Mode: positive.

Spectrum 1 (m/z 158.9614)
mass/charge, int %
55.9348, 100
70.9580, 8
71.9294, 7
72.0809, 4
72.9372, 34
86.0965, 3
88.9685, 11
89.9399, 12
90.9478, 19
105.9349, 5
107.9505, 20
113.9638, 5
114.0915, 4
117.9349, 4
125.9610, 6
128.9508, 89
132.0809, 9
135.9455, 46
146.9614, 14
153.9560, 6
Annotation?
Probably not a sample metabolite as such: iron adduct ion, FeC3H5NO3+. Observed at 120 s.

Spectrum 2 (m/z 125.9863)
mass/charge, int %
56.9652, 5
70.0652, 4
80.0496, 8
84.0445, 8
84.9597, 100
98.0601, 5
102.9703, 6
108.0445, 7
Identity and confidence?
Probably not a sample metabolite as such: calcium adduct ion, CaC3H4NO2+. Observed at 122 s.

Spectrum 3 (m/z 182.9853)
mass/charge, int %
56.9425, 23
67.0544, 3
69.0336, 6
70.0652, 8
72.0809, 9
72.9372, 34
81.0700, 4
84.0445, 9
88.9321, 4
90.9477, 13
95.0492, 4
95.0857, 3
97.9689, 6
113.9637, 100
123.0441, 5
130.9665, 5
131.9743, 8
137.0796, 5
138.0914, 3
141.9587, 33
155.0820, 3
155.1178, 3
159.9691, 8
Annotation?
Reads as inorganic or metal-containing ion. Observed at 121 s.

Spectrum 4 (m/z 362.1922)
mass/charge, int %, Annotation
56.0498, 21, C3H6N+
58.0655, 6, C3H8N+
69.0701, 4, 
70.0653, 16, C4H8N+
72.0808, 8, C4H10N+
74.0601, 73, C3H8NO+
84.0445, 55, C4H6NO+
84.0810, 3, 
85.0284, 5, C4H5O2+
86.0965, 100, C5H12N+
101.0711, 18, C4H9N2O+
102.0551, 29, C4H8NO2+
110.0713, 3, 
112.0757, 12, C6H10NO+
119.0817, 5, C4H11N2O2+
120.0658, 4, 
124.0758, 3, 
129.0658, 4, C5H9N2O2+
132.1020, 26, C6H14NO2+
140.0707, 56, C7H10NO2+
141.0656, 4, C6H9N2O2+
158.0813, 6, C7H12NO3+
159.0765, 5, C6H11N2O3+
168.0656, 13, C8H10NO3+
170.0449, 4, C7H8NO4+
185.0922, 15, C8H13N2O3+
197.1287, 13, C10H17N2O2+
203.1029, 72, C8H15N2O4+
213.0874, 6, C9H13N2O4+
215.1390, 8, C10H19N2O3+
231.0977, 94, C9H15N2O5+
233.1497, 8, C10H21N2O4+
243.1340, 23, C11H19N2O4+
344.1831, 4, 
362.1930, 8, C15H28N3O7+ precursor
Annotation?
[M+H]+ of C15H27N3O7; a weak lead is Thr-Glu-Ile, CCC(C)C(NC(=O)C(CCC(=O)O)NC(=O)C(N)C(C)O)C(=O)O or something close to it. Class: Polypeptides. Observed at 124 s.
Structure candidates for C15H27N3O7 [M+H]+, most likely first: Thr-Glu-Leu, CC(C)CC(NC(=O)C(CCC(=O)O)NC(=O)C(N)C(C)O)C(=O)O: 0.25 | Thr-Glu-Ile, CCC(C)C(NC(=O)C(CCC(=O)O)NC(=O)C(N)C(C)O)C(=O)O: 0.09 | other: 0.66

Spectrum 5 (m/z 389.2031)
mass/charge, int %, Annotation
56.0498, 6, C3H6N+
70.0652, 6, C4H8N+
72.0809, 10, C4H10N+
83.0604, 39, C4H7N2+
84.0444, 100, C4H6NO+
86.0964, 64, C5H12N+
101.0710, 8, C4H9N2O+
102.0550, 18, C4H8NO2+
129.0659, 23, C5H9N2O2+
130.0500, 3, 
132.1020, 47, C6H14NO2+
167.0816, 11, C8H11N2O2+
195.0766, 9, C9H11N2O3+
197.1286, 8, C10H17N2O2+
212.1031, 25, C9H14N3O3+
213.0872, 5, C9H13N2O4+
230.1138, 4, C9H16N3O4+
240.0979, 23, C10H14N3O4+
241.0818, 11, C10H13N2O5+
243.1339, 7, C11H19N2O4+
258.1084, 13, C10H16N3O5+
354.1657, 4, C16H24N3O6+
371.1921, 36, C16H27N4O6+
372.1757, 4, 
389.2011, 4, C16H29N4O7+ precursor
Best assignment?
[M+H]+ of C16H28N4O7; a weak lead is Gln-Glu-Leu, CC(C)CC(NC(=O)C(CCC(=O)O)NC(=O)C(N)CCC(N)=O)C(=O)O or something close to it. Class: Carboxylic acids and derivatives. Observed at 121 s.
Structure candidates for C16H28N4O7 [M+H]+, most likely first: Gln-Glu-Leu, CC(C)CC(NC(=O)C(CCC(=O)O)NC(=O)C(N)CCC(N)=O)C(=O)O: 0.34 | Gln-Glu-Ile, CCC(C)C(NC(=O)C(CCC(=O)O)NC(=O)C(N)CCC(N)=O)C(=O)O: 0.09 | Glu-Gln-Leu, CC(C)CC(NC(=O)C(CCC(N)=O)NC(=O)C(N)CCC(=O)O)C(=O)O: 0.08 | other: 0.49

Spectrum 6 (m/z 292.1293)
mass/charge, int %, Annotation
60.0447, 34, C2H6NO+
70.0288, 5, C3H4NO+
70.0653, 4, 
72.0809, 6, C4H10N+
84.0444, 4, 
85.0396, 5, C3H5N2O+
86.0964, 6, C5H12N+
115.0502, 10, C4H7N2O2+
118.0651, 8, C8H8N+
121.0284, 9, C7H5O2+
130.0652, 13, C9H8N+
132.0809, 15, C9H10N+
144.0808, 11, C10H10N+
146.0601, 48, C9H8NO+
147.0442, 6, C9H7O2+
159.0918, 12, C10H11N2+
167.0338, 4, C8H7O4+
170.0601, 6, C11H8NO+
187.0872, 3, 
188.0707, 100, C11H10NO2+
204.1022, 3, 
205.0973, 47, C11H13N2O2+
245.0923, 3, 
246.1238, 12, C13H16N3O2+
274.0919, 6, 
274.1194, 4, C14H16N3O3+
292.1297, 32, C14H18N3O4+ precursor
Annotation?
Likely NC(CO)C(=O)NC(Cc1c[nH]c2ccccc12)C(=O)O or a close isomer (C14H17N3O4, [M+H]+). Class: Carboxylic acids and derivatives. Observed at 120 s.
Structure candidates for C14H17N3O4 [M+H]+, most likely first: NC(CO)C(=O)NC(Cc1c[nH]c2ccccc12)C(=O)O: 0.73 | other: 0.27

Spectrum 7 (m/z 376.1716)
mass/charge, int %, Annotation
56.0499, 6, C3H6N+
69.0700, 4, C5H9+
70.0289, 9, C3H4NO+
70.0653, 24, C4H8N+
72.0809, 9, C4H10N+
84.0445, 83, C4H6NO+
85.0284, 6, C4H5O2+
86.0965, 100, C5H12N+
88.0393, 35, C3H6NO2+
90.0552, 6, C3H8NO2+
98.0238, 11, C4H4NO2+
102.0551, 45, C4H8NO2+
110.0602, 5, C6H8NO+
113.0596, 4, 
132.1021, 57, C6H14NO2+
136.0396, 13, C7H6NO2+
139.0503, 9, C6H7N2O2+
153.0656, 3, 
154.0502, 8, C7H8NO3+
157.0608, 8, C6H9N2O3+
172.0606, 5, C7H10NO4+
178.0499, 4, 
179.0343, 4, 
181.0610, 34, C8H9N2O3+
182.0447, 8, C8H8NO4+
196.0606, 3, 
199.0717, 16, C8H11N2O4+
201.1236, 7, C9H17N2O3+
217.0821, 50, C8H13N2O5+
227.0665, 10, C9H11N2O5+
243.1352, 6, 
245.0768, 56, C9H13N2O6+
247.1294, 10, C10H19N2O5+
279.1335, 3, 
294.1459, 5, C14H20N3O4+
358.1615, 4, C15H24N3O7+
Best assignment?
[M+H]+ of C15H25N3O8; a weak lead is Glu-Asp-Ile, CCC(C)C(NC(=O)C(CC(=O)O)NC(=O)C(N)CCC(=O)O)C(=O)O or something close to it. Class: Polypeptides. Observed at 118 s.
Structure candidates for C15H25N3O8 [M+H]+, most likely first: Glu-Asp-Ile, CCC(C)C(NC(=O)C(CC(=O)O)NC(=O)C(N)CCC(=O)O)C(=O)O: 0.28 | Glu-Asp-Leu, CC(C)CC(NC(=O)C(CC(=O)O)NC(=O)C(N)CCC(=O)O)C(=O)O: 0.05 | other: 0.67

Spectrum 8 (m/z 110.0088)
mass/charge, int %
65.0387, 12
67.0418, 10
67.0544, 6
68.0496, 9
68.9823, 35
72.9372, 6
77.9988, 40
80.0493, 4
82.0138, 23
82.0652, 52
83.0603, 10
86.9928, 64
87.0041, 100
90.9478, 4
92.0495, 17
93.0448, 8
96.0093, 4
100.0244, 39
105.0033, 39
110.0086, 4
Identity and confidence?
Probably not a sample metabolite as such: magnesium adduct ion, MgC3H4NO2+. Observed at 125 s.

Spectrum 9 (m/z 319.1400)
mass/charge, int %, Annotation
70.0652, 7, C4H8N+
72.0808, 4, C4H10N+
84.0444, 7, C4H6NO+
84.0808, 3, 
85.0397, 42, C3H5N2O+
86.0965, 11, C5H12N+
87.0998, 6, 
102.0550, 3, 
110.0713, 9, C5H8N3+
130.0652, 17, C9H8N+
132.0809, 100, C9H10N+
132.1013, 5, C6H14NO2+
133.1061, 3, 
144.0809, 13, C10H10N+
146.0602, 3, 
154.0653, 4, 
158.0839, 6, 
159.0917, 40, C10H11N2+
169.0760, 18, C11H9N2+
170.0601, 21, C11H8NO+
171.0917, 16, C11H11N2+
174.1324, 4, 
181.0763, 3, 
187.0867, 45, C11H11N2O+
188.0716, 6, C11H10NO2+
198.1031, 4, C12H12N3+
199.0867, 10, C12H11N2O+
216.1134, 62, C12H14N3O+
244.1082, 66, C13H14N3O2+
245.0924, 6, C13H13N2O3+
319.1380, 4, C15H19N4O4+ precursor
Annotation?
Likely NCC(=O)NC(Cc1c[nH]c2ccccc12)C(=O)NCC(=O)O or a close isomer (C15H18N4O4, [M+H]+). Observed at 122 s.
Structure candidates for C15H18N4O4 [M+H]+, most likely first: NCC(=O)NC(Cc1c[nH]c2ccccc12)C(=O)NCC(=O)O: 0.71 | NC(Cc1c[nH]c2ccccc12)C(=O)NCC(=O)NCC(=O)O: 0.08 | other: 0.21

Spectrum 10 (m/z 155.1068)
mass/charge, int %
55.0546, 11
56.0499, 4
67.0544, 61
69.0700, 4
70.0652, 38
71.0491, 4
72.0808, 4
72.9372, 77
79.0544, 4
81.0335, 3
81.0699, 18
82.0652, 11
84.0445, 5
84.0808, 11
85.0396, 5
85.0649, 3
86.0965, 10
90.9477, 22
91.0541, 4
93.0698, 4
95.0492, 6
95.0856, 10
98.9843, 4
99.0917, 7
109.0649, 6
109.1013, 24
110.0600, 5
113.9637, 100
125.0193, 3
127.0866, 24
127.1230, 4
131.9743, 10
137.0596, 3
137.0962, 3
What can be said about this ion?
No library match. No confident formula. Neutral losses: CH2O2 to 109.1013, C2H4O2 to 95.0856. Small ions: 127.0866 C6H11N2O+, 110.0600 C6H8NO+, 109.1013 C8H13+, 109.0649 C7H9O+, 99.0917 C5H11N2+, 95.0856 C7H11+, 95.0492 C6H7O+, 86.0965 C5H12N+, 84.0808 C5H10N+, 84.0445 C4H6NO+, 82.0652 C5H8N+, 81.0699 C6H9+, 67.0544 C5H7+, 55.0546 C4H7+. Observed at 122 s.

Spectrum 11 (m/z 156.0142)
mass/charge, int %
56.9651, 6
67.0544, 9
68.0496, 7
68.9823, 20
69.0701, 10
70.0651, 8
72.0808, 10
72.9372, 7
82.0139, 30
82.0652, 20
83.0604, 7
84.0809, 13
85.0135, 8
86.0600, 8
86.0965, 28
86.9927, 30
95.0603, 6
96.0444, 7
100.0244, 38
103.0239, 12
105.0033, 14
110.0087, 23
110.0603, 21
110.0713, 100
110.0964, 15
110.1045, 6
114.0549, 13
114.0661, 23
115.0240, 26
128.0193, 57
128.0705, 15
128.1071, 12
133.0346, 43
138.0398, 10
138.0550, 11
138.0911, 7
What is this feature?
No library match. No confident formula. Neutral losses: CO to 128.0193, CH2O2 to 110.0087, C2H2O3 to 82.0139. Observed at 118 s.

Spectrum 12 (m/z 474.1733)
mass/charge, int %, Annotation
70.0653, 14, C4H8N+
72.0809, 5, C4H10N+
111.0552, 3, 
120.0446, 3, 
132.0445, 27, C8H6NO+
134.0598, 5, C8H8NO+
151.0614, 9, C6H7N4O+
194.0675, 5, C7H8N5O2+
242.0925, 5, C13H12N3O2+
257.1038, 5, C13H13N4O2+
259.1191, 13, C13H15N4O2+
284.1140, 10, 
302.1247, 11, C14H16N5O3+
327.1190, 5, C14H19N2O7+
345.1306, 100, C15H17N6O4+
474.1728, 17, C20H24N7O7+ precursor
What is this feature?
Likely Folinic acid, Nc1nc(=O)c2c([nH]1)NCC(CNc1ccc(C(=O)NC(CCC(=O)O)C(=O)O)cc1)N2C=O or a close isomer (C20H23N7O7, [M+H]+). Observed at 118 s.
Structure candidates for C20H23N7O7 [M+H]+, most likely first: Folinic acid, Nc1nc(=O)c2c([nH]1)NCC(CNc1ccc(C(=O)NC(CCC(=O)O)C(=O)O)cc1)N2C=O: 0.48 | other: 0.52

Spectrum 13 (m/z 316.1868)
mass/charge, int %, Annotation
60.0447, 9, C2H6NO+
70.0652, 100, C4H8N+
72.0808, 4, 
86.0965, 13, C5H12N+
116.0706, 7, C5H10NO2+
157.0972, 18, C7H13N2O2+
185.0922, 14, C8H13N2O3+
203.1028, 8, C8H15N2O4+
215.1392, 4, C10H19N2O3+
229.1548, 21, C11H21N2O3+
316.1866, 19, C14H26N3O5+ precursor
Best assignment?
[M+H]+ of C14H25N3O5; a weak lead is Ser-Pro-Ile, CCC(C)C(NC(=O)C1CCCN1C(=O)C(N)CO)C(=O)O or something close to it. Observed at 125 s.
Structure candidates for C14H25N3O5 [M+H]+, most likely first: Ser-Pro-Ile, CCC(C)C(NC(=O)C1CCCN1C(=O)C(N)CO)C(=O)O: 0.55 | Ser-Pro-Leu, CC(C)CC(NC(=O)C1CCCN1C(=O)C(N)CO)C(=O)O: 0.10 | other: 0.35

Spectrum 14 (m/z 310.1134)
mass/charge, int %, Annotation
60.0447, 58, C2H6NO+
68.0496, 11, C4H6N+
70.0652, 39, C4H8N+
72.0809, 9, C4H10N+
81.0335, 8, C5H5O+
84.0444, 18, C4H6NO+
84.0808, 50, C5H10N+
86.0965, 12, C5H12N+
110.0599, 9, C6H8NO+
110.0712, 11, 
112.0394, 15, C5H6NO2+
117.0658, 18, 
120.0808, 100, C8H10N+
121.0285, 60, C7H5O2+
123.0441, 8, C7H7O2+
126.0551, 9, C6H8NO2+
129.1024, 9, 
130.0501, 12, C5H8NO3+
145.0609, 14, 
150.0547, 10, C8H8NO2+
151.0388, 11, C8H7O3+
154.0500, 7, C7H8NO3+
166.0863, 64, C9H12NO2+
167.0339, 26, C8H7O4+
172.0602, 8, C7H10NO4+
177.1025, 10, 
179.0339, 12, C9H7O4+
196.0604, 10, C9H10NO4+
197.0446, 22, C9H9O5+
211.1056, 13, 
214.0709, 8, C9H12NO5+
223.1080, 18, 
232.0818, 10, C9H14NO6+
256.0815, 9, C11H14NO6+
274.0922, 66, C11H16NO7+
292.1025, 17, C11H18NO8+
What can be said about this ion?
Likely N-acetylneuraminate, CC(=O)NC1C(O)CC(O)(C(=O)O)OC1C(O)C(O)CO or a close isomer (C11H19NO9, [M+H]+). Class: Organooxygen compounds. Observed at 123 s.
Structure candidates for C11H19NO9 [M+H]+, most likely first: N-acetylneuraminate, CC(=O)NC1C(O)CC(O)(C(=O)O)OC1C(O)C(O)CO: 0.44 | Aceneuramic acid, CC(=O)NC(C(O)CC(=O)C(=O)O)C(O)C(O)C(O)CO: 0.09 | CC(=O)NC(C(O)C(O)CO)C1OC(O)(C(=O)O)CC1O: 0.05 | other: 0.42

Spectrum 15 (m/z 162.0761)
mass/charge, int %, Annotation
56.0498, 19, C3H6N+
60.0447, 3, 
74.0598, 4, 
84.0444, 100, C4H6NO+
84.9597, 42, 
86.0139, 4, 
91.0541, 4, 
98.0602, 4, C5H8NO+
102.0550, 5, C4H8NO2+
104.0247, 4, 
106.0651, 5, 
114.9562, 6, 
115.9633, 4, 
116.0493, 18, 
116.0706, 49, C5H10NO2+
116.9720, 7, 
117.9797, 3, 
118.0652, 5, 
120.0443, 4, 
120.0805, 4, 
130.0499, 21, C5H8NO3+
134.0357, 24, 
134.0600, 18, 
138.9860, 4, 
144.0445, 15, 
144.0652, 6, C6H10NO3+
145.0495, 6, 
162.0766, 11, C6H12NO4+ precursor
Best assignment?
[M+H]+ of C6H11NO4; best candidate, uncertain: Glutamic acid gamma methyl ester, COC(=O)CCC(N)C(=O)O. Class: Carboxylic acids and derivatives. Observed at 122 s.
Structure candidates for C6H11NO4 [M+H]+, most likely first: Glutamic acid gamma methyl ester, COC(=O)CCC(N)C(=O)O: 0.66 | other: 0.34

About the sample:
Organism or sample type: Mus musculus
Instrument: Q Exactive
Preparation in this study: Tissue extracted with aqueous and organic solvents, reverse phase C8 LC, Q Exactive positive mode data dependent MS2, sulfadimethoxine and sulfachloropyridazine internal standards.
Material: small intestine contents
Time: 89 days post infection
Method: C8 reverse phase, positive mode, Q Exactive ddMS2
Treatment: Trypanosoma cruzi infection
Study: Mice GIMap Small-Intestine Positive
